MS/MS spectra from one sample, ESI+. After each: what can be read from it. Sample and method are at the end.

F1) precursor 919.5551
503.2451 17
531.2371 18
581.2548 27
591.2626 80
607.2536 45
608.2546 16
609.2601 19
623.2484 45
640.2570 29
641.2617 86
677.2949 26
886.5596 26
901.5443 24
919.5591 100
Mass differences fit H2O to 901.5443. C55H75N4O8+; most likely C55H74N4O8 as [M+H]+. No structure assigned. A better scan would help confirm this. It comes off at 8.3 min.

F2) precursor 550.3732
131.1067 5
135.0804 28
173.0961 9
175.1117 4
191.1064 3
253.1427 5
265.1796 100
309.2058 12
Tentatively CCCCOCCOCC(O)COc1ccc(C(C)(C)c2ccc(OCC(O)COCCCC)cc2)cc1 (C31H48O7, [M+NH4]+). It comes off at 8.3 min.
Possible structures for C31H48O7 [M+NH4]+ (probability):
- CCCCOCCOCC(O)COc1ccc(C(C)(C)c2ccc(OCC(O)COCCCC)cc2)cc1 (0.65)
- CC(C)COCCOCC(O)COc1ccc(C(C)(C)c2ccc(OCC(O)COCC(C)C)cc2)cc1 (in silico) (0.03)
- other (0.32)

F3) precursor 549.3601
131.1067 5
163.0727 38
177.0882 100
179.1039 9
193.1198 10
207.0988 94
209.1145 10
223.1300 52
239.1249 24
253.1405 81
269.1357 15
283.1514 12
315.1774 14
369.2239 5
Ranked ion formulas (unconfirmed): C26H54NaO10+, score 0.09. It comes off at 8.4 min.

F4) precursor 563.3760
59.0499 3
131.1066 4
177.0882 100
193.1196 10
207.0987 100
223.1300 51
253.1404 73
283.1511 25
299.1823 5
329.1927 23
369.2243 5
Ranked ion formulas (unconfirmed): C27H56NaO10+, score 0.32. It comes off at 8.4 min.

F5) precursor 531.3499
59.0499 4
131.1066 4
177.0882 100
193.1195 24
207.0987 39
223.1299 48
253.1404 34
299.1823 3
Ranked ion formulas (unconfirmed): C26H52NaO9+, score 0.28. It comes off at 8.4 min.

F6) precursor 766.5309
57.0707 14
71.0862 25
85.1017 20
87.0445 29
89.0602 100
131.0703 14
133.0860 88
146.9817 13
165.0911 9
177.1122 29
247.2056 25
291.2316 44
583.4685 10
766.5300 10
Tentatively CCCCCCCCCc1ccc(OCCOCCOCCOCCOCCOCCOCCOCCOCCOCCOCCOCCO)cc1 or a related isomer (C39H72O13, [M+NH4]+). It comes off at 8.5 min.
Possible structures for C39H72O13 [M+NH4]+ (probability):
- CCCCCCCCCc1ccc(OCCOCCOCCOCCOCCOCCOCCOCCOCCOCCOCCOCCO)cc1 (0.33)
- CCCCCCC(C)(C)c1ccc(OCCOCCOCCOCCOCCOCCOCCOCCOCCOCCOCCOCCO)cc1 (0.04)
- other (0.63)

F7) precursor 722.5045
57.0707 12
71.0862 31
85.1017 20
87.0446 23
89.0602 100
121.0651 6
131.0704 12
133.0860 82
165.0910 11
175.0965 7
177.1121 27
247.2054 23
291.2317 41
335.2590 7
Tentatively CCCCCCCCCc1ccc(OCCOCCOCCOCCOCCOCCOCCOCCOCCOCCOCCO)cc1 or a related isomer (C37H68O12, [M+NH4]+). It comes off at 8.5 min.
Possible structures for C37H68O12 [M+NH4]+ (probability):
- CCCCCCCCCc1ccc(OCCOCCOCCOCCOCCOCCOCCOCCOCCOCCOCCO)cc1 (0.37)
- CCCCCCC(C)(C)c1ccc(OCCOCCOCCOCCOCCOCCOCCOCCOCCOCCOCCO)cc1 (0.11)
- CCC(C)CCC(CC)c1ccc(OCCOCCOCCOCCOCCOCCOCCOCCOCCOCCOCCO)cc1 (0.06)
- other (0.46)

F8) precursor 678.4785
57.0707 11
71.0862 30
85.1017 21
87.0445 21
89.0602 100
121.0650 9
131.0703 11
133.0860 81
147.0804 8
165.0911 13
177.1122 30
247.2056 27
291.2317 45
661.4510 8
Tentatively CCCCCCCCCc1ccc(OCCOCCOCCOCCOCCOCCOCCOCCOCCOCCO)cc1 or a related isomer (C35H64O11, [M+NH4]+). It comes off at 8.5 min.
Possible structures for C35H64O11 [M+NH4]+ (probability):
- CCCCCCCCCc1ccc(OCCOCCOCCOCCOCCOCCOCCOCCOCCOCCO)cc1 (0.18)
- CCCCCCC(C)(C)c1ccc(OCCOCCOCCOCCOCCOCCOCCOCCOCCOCCO)cc1 (0.14)
- CC(C)CC(C)CC(C)c1ccc(OCCOCCOCCOCCOCCOCCOCCOCCOCCOCCO)cc1 (0.06)
- other (0.62)

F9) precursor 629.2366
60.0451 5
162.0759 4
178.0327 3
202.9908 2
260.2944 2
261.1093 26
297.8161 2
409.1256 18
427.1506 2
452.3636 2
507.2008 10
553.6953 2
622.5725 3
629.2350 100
C34H38NaO10+; most likely C34H38O10 as [M+Na]+. No structure assigned. A better scan would help confirm this. It comes off at 8.5 min.

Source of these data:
Organism or sample type: Pueraria montana
Acquired on: Orbitrap Fusion
Study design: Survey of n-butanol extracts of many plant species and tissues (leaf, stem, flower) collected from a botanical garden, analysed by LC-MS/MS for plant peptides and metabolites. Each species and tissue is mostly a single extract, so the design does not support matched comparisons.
Setting: botanical garden, adult live plants
Dataset: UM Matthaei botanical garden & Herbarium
